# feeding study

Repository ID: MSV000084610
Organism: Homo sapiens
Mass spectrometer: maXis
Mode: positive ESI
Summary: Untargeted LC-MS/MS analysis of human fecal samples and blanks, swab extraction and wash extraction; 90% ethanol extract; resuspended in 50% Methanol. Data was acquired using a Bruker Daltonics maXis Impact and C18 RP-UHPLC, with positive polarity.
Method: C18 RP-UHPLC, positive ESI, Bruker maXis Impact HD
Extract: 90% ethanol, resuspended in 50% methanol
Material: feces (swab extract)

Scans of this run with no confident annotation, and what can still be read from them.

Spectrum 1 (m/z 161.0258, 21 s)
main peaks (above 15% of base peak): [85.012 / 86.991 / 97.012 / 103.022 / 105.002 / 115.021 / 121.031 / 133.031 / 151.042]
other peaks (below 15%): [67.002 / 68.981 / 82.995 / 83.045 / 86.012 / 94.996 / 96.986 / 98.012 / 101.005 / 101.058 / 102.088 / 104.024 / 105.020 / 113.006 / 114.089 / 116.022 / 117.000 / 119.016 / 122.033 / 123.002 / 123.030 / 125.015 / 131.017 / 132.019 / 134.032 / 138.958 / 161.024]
Best ion formula, uncertain: C6H9O3S+. (p = 0.71).
Peaks:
133.031 C5H9O2S+
131.017 C5H7O2S+
119.016 C4H7O2S+
117.000 C4H5O2S+
115.021 C5H7OS+
113.006 C5H5OS+
105.002 C3H5O2S+
103.022 C4H7OS+
101.058 C5H9O2+
101.005 C4H5OS+
97.012 C5H5S+
94.996 C5H3S+
86.991 C3H3OS+
85.012 C4H5S+
82.995 C4H3S+

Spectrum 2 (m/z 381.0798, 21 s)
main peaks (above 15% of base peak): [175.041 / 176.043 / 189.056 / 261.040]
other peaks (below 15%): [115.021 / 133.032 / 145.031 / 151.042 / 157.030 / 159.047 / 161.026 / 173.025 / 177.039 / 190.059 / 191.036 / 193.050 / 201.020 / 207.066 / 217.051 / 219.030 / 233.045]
Candidate ion formulas, none certain: C12H22NaO10S+ (100% of fragment height). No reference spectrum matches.

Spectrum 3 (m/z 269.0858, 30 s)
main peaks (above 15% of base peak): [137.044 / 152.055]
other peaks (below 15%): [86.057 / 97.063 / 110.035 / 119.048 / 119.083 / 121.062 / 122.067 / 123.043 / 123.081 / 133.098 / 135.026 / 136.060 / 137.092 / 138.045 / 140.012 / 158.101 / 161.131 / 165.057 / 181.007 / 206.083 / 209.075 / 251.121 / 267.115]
[M+H]+ of C10H12N4O5; a weak lead is Inosine, O=c1nc[nH]c2c1ncn2C1OC(CO)C(O)C1O or something close to it. Class: Purine nucleosides. (p = 0.60).
Chance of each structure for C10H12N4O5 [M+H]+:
36% Inosine, O=c1nc[nH]c2c1ncn2C1OC(CO)C(O)C1O
23% Allopurinol riboside, OCC1OC(n2ncc3c(O)ncnc32)C(O)C1O
41% other
Peaks:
152.055 C4H10NO5+
136.060 C4H10NO4+
121.062 C3H9N2O3+
119.048 C8H7O+
110.035 C4H4N3O+

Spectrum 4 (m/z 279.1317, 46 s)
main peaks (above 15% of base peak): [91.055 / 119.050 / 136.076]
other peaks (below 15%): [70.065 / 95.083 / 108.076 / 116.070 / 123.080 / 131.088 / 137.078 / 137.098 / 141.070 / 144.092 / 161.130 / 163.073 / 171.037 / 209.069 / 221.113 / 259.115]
[M+H]+ of C14H18N2O4; a weak lead is tyrosyl-proline, NC(Cc1ccc(O)cc1)C(=O)N1CCCC1C(=O)O or something close to it. Class: Carboxylic acids and derivatives. (p = 0.58).
Chance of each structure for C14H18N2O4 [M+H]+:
58% tyrosyl-proline, NC(Cc1ccc(O)cc1)C(=O)N1CCCC1C(=O)O
42% other
Peaks:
163.073 C5H11N2O4+
141.070 C11H9+
136.076 C8H10NO+
119.050 C8H7O+
116.070 C5H10NO2+
91.055 C7H7+
70.065 C4H8N+

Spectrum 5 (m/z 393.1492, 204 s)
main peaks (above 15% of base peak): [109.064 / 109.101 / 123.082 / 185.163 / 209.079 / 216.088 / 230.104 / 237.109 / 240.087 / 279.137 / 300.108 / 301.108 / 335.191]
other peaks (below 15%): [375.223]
[M+H]+ of C16H20N6O6; best candidate, uncertain: COC(=O)NC(C(=O)OC)C(O)Cc1c(C)nc2n(C)c3nc[nH]c3c(=O)n12. This scan alone may not settle the call. (p = 0.61).
Chance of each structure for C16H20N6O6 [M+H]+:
61% COC(=O)NC(C(=O)OC)C(O)Cc1c(C)nc2n(C)c3nc[nH]c3c(=O)n12
39% other
Peaks:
300.108 C14H14N5O3+
109.101 C8H13+
109.064 C7H9O+

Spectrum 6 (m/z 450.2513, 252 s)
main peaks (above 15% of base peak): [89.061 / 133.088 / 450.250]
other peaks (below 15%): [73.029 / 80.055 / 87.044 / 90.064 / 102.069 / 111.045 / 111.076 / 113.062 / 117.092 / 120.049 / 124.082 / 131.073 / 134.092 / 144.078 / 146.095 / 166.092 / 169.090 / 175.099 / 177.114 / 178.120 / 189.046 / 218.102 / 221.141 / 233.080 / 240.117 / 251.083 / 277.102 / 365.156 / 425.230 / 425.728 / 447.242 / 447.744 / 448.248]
By mass alone: 89.061 C4H9O2+, 87.044 C4H7O2+, 73.029 C3H5O2+. Formula: undetermined. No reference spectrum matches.

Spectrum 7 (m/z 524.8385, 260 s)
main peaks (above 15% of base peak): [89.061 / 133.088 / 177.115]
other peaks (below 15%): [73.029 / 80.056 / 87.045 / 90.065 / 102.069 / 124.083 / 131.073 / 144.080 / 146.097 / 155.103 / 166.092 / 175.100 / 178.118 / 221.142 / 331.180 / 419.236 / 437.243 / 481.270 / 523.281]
By mass alone: 89.061 C4H9O2+, 87.045 C4H7O2+, 73.029 C3H5O2+. Formula: undetermined. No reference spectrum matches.

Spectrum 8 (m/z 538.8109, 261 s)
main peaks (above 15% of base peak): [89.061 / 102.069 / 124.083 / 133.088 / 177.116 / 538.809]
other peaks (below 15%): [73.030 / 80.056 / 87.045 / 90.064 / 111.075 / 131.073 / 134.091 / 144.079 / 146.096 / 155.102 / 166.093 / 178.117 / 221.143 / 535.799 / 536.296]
By mass alone: 89.061 C4H9O2+, 87.045 C4H7O2+, 73.030 C3H5O2+. Formula: undetermined. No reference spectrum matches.

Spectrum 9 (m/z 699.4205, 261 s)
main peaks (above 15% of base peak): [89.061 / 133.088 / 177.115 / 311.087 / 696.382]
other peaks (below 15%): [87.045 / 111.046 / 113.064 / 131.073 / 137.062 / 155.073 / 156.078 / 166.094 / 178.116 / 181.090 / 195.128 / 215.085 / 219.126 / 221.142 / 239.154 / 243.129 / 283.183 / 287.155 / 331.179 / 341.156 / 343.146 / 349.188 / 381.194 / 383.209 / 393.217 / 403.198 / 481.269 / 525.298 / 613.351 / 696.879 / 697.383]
By mass alone: 89.061 C4H9O2+, 87.045 C4H7O2+. Formula: undetermined. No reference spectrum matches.

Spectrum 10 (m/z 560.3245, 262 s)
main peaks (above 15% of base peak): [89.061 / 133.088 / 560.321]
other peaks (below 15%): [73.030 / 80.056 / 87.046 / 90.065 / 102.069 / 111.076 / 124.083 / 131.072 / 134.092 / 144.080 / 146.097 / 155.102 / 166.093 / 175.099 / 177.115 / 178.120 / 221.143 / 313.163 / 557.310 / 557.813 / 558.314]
By mass alone: 146.097 C10H12N+, 89.061 C4H9O2+, 73.030 C3H5O2+. Formula: undetermined. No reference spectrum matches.

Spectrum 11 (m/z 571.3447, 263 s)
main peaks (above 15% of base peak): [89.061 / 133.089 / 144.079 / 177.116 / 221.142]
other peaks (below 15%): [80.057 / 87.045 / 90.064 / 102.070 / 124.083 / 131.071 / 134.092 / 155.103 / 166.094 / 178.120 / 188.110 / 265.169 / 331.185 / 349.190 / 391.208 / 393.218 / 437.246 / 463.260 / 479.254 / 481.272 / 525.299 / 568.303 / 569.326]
By mass alone: 89.061 C4H9O2+, 87.045 C4H7O2+. Formula: undetermined. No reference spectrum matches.

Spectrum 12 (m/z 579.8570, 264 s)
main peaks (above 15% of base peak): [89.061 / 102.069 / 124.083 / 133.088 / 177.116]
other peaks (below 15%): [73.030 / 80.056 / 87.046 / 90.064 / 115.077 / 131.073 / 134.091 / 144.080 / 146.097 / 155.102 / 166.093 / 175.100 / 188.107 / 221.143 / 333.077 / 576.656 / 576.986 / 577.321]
By mass alone: 146.097 C10H12N+, 89.061 C4H9O2+, 73.030 C3H5O2+. Formula: undetermined. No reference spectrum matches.

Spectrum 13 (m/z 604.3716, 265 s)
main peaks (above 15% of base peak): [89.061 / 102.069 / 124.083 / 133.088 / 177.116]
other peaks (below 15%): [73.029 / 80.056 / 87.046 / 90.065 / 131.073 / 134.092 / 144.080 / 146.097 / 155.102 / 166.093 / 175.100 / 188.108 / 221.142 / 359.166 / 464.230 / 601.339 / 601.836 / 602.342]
By mass alone: 146.097 C10H12N+, 89.061 C4H9O2+, 87.046 C4H7O2+, 73.029 C3H5O2+. Formula: undetermined. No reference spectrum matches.

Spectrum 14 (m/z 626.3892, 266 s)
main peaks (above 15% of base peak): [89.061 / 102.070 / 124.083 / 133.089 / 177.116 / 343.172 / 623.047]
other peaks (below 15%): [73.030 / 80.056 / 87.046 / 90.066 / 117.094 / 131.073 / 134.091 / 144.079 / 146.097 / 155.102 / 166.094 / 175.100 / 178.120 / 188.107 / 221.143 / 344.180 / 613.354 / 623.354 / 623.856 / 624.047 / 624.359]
By mass alone: 146.097 C10H12N+, 89.061 C4H9O2+, 87.046 C4H7O2+, 73.030 C3H5O2+. Formula: undetermined. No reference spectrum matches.

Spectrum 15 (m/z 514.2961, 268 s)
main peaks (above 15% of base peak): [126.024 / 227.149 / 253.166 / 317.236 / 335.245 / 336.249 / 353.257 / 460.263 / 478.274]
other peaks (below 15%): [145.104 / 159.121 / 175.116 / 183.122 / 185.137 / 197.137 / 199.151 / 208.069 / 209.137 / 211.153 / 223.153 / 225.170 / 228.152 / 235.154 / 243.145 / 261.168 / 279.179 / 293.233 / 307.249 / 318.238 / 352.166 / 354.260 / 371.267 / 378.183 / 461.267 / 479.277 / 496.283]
Losses from the precursor: 2 H2O to 478.274, 3 H2O to 460.263. Formula: undetermined. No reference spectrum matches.
